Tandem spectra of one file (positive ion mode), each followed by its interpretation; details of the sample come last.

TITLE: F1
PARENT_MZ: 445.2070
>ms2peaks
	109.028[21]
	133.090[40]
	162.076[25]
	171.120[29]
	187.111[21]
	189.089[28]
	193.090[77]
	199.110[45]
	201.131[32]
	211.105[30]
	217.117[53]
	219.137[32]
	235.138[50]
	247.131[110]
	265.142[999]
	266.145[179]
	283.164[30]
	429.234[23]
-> [M+H]+ of C21H32O10; a weak lead is dihydrophaseic acid 4-O-glucoside, CC(C=CC1(O)C2(C)COC1(C)CC(OC1OC(CO)C(O)C(O)C1O)C2)=CC(=O)O or something close to it. A better scan would help confirm this. Retention 2.5 min.
Possible structures for C21H32O10 [M+H]+ (probability): 0.42 dihydrophaseic acid 4-O-glucoside, CC(C=CC1(O)C2(C)COC1(C)CC(OC1OC(CO)C(O)C(O)C1O)C2)=CC(=O)O; 0.58 something else
Assigned peaks: 199.110: C14H15O+; 247.131: C15H19O3+; 265.142: C15H21O4+

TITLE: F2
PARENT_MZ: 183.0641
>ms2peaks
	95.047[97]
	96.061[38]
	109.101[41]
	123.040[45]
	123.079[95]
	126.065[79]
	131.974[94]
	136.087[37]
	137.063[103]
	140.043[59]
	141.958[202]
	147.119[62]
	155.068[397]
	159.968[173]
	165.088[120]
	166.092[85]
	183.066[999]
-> The ion is C9H11O4+. A better scan would help confirm this. Retention 2.5 min.

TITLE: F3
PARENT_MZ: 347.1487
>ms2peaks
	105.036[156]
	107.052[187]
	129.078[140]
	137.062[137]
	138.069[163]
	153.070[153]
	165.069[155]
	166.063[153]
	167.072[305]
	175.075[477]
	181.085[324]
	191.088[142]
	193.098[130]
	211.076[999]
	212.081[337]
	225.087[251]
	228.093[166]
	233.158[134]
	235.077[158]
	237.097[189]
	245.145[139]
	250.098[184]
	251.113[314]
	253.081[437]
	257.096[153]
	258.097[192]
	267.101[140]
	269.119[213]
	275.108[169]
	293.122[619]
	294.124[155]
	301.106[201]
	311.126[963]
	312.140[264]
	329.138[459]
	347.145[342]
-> Ion C19H23O6+, likely [M+H]+ of C19H22O6; structure open. Retention 2.5 min.
Assigned peaks: 153.070: C12H9+; 165.069: C13H9+; 167.072: C9H11O3+; 175.075: C11H11O2+; 181.085: C10H13O3+; 211.076: C14H11O2+; 235.077: C16H11O2+; 257.096: C19H13O+ loss of H10O5; 267.101: C17H15O3+ loss of C2H8O3; 269.119: C17H17O3+ loss of C2H6O3; 275.108: C19H15O2+ loss of H8O4; 301.106: C17H17O5+ loss of C2H6O; 311.126: C19H19O4+ loss of 2 H2O; 329.138: C19H21O5+ loss of H2O; 347.145: precursor

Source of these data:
Species: Homo sapiens
Instrument: maXis
Preparation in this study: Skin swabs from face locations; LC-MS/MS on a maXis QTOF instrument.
Sample: treatment: Colgate facial cleanser; time: day 1, 4 hours after first use; material: facial skin swab
Title: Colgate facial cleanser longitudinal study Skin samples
